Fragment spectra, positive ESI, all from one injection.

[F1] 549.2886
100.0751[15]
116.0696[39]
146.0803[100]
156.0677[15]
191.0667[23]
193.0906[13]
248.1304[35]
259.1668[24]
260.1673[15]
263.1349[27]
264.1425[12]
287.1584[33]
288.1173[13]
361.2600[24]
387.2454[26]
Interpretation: Fragments with one fitting formula: 146.0803 C6H12NO3+, 116.0696 C5H10NO2+. No confident formula. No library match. Retention 3.5 min.

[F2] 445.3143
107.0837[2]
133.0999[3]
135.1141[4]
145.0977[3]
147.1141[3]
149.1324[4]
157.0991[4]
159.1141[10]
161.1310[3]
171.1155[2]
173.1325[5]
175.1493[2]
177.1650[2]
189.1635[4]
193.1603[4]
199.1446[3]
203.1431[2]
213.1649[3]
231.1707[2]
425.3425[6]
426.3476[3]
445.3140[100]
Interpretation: Fragments with one fitting formula: 173.1325 C13H17+, 171.1155 C13H15+, 161.1310 C12H17+, 149.1324 C11H17+, 133.0999 C10H13+. No confident formula. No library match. Retention 6.6 min.

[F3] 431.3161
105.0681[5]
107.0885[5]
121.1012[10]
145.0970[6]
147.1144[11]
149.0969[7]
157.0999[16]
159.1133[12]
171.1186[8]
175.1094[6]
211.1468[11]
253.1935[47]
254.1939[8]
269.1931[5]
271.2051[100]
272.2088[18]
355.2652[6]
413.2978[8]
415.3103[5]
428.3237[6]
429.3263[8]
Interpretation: Fragments with one fitting formula: 157.0999 C12H13+, 121.1012 C9H13+. No confident formula. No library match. Retention 6.7 min.

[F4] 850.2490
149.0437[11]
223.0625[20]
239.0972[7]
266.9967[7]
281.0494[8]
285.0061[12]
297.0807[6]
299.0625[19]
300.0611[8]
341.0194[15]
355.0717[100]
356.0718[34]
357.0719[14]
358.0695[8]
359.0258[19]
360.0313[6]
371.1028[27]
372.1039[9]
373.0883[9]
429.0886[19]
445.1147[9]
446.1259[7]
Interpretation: Likely siloxane background ion. Retention 10.5 min.

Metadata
Organism or sample type: Mus musculus
Acquired on: maXis
Study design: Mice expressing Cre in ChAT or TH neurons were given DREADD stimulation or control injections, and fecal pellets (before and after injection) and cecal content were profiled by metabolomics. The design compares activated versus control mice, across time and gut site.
Time: post-injection day 1
Extract: 50% methanol
Genotype: ChAT-Cre
Latitude and longitude as deposited: 34.15 N, 118.14 W
Method: C18 UHPLC maXis positive
Treatment: DREADD stimulation
Material: fecal pellet
Dataset: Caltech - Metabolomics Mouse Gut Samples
Tags: mouse, fecal, cecum
